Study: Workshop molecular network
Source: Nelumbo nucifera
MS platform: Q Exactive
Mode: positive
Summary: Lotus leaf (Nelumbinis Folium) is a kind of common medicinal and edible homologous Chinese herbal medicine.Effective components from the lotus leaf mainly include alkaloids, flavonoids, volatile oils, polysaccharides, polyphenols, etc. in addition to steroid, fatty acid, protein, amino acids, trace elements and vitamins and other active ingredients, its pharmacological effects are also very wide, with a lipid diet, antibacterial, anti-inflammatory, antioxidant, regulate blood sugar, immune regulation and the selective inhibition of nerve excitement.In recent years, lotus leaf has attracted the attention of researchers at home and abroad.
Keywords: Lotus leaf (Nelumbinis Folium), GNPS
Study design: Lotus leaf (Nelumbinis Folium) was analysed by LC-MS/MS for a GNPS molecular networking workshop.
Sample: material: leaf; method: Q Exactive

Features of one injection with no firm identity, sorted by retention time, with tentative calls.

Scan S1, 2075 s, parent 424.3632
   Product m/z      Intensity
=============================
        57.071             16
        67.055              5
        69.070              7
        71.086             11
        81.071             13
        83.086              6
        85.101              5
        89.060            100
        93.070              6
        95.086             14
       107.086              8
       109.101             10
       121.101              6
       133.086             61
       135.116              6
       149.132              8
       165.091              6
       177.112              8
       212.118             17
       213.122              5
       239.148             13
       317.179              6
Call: [M+NH4]+ of C22H46O6; probably Laureth-5, CCCCCCCCCCCCOCCOCCOCCOCCOCCO or a near isomer. Class: Organooxygen compounds.
Annotated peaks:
57.071 C4H9+
67.055 C5H7+
69.070 C5H9+
71.086 C5H11+
81.071 C6H9+
83.086 C6H11+
85.101 C6H13+
93.070 C7H9+
95.086 C7H11+
107.086 C8H11+
109.101 C8H13+
121.101 C9H13+
135.116 C10H15+
149.132 C11H17+
165.091 C10H13O2+
Candidates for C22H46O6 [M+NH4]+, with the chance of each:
Laureth-5, CCCCCCCCCCCCOCCOCCOCCOCCOCCO 75%
CCCCCCCCCCC(C)OCCOCCOCCOCCOCCO 3%
CCCCCCCCC(C)CCOCCOCCOCCOCCOCCO 3%
something else 19%

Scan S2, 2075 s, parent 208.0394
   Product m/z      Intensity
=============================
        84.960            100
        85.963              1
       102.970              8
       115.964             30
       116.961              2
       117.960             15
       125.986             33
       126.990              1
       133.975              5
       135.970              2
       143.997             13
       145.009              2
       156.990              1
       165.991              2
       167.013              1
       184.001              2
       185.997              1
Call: Likely calcium adduct ion: CaC7H10N3O2+. This scan alone may not settle the call.

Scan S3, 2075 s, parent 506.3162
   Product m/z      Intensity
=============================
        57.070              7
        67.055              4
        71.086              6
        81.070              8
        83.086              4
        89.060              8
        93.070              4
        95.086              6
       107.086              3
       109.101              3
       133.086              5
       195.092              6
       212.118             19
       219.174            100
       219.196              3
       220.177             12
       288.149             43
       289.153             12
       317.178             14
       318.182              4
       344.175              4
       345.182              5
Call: By mass alone: 95.086 C7H11+, 89.060 C4H9O2+, 81.070 C6H9+, 71.086 C5H11+.

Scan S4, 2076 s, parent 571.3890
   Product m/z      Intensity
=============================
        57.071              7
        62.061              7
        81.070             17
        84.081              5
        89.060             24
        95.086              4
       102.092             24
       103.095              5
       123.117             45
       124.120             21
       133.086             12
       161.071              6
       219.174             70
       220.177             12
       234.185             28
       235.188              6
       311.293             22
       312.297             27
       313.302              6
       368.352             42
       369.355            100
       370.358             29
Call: By mass alone: 133.086 C6H13O3+, 123.117 C9H15+, 102.092 C5H12NO+, 89.060 C4H9O2+, 81.070 C6H9+. Commonly read as 89.060 (polyethylene glycol unit), though other structures fit.

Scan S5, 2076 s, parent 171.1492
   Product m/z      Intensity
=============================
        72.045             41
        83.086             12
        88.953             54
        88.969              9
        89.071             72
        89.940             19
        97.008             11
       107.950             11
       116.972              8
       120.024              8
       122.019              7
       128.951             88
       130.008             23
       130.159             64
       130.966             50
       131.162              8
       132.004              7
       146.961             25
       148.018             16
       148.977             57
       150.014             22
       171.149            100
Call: Tentative composition C9H19N2O+. This scan alone may not settle the call. Some main peaks are unassigned, so the spectrum may be mixed.

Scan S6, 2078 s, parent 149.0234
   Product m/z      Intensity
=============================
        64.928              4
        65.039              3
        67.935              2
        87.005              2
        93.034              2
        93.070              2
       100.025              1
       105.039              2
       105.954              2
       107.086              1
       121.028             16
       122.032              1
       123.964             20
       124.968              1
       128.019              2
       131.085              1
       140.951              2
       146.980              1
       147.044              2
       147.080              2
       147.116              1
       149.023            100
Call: Tentative composition C8H5O3+.

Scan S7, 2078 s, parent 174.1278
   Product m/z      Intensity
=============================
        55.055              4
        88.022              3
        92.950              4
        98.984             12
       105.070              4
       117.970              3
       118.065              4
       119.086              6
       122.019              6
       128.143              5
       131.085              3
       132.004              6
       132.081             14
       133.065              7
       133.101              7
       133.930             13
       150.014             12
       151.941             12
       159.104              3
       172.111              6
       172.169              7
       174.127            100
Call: Tentative composition C12H16N+. Possibly formed in the source.

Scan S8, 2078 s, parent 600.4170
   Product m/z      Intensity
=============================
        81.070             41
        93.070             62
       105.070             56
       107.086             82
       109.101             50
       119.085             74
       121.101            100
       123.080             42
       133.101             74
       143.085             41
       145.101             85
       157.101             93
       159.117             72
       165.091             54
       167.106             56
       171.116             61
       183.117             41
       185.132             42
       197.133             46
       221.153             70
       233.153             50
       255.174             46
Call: By mass alone: 159.117 C12H15+, 157.101 C12H13+, 145.101 C11H13+, 143.085 C11H11+, 133.101 C10H13+, 123.080 C8H11O+, 121.101 C9H13+, 119.085 C9H11+, 109.101 C8H13+, 107.086 C8H11+, 105.070 C8H9+, 93.070 C7H9+, 81.070 C6H9+.
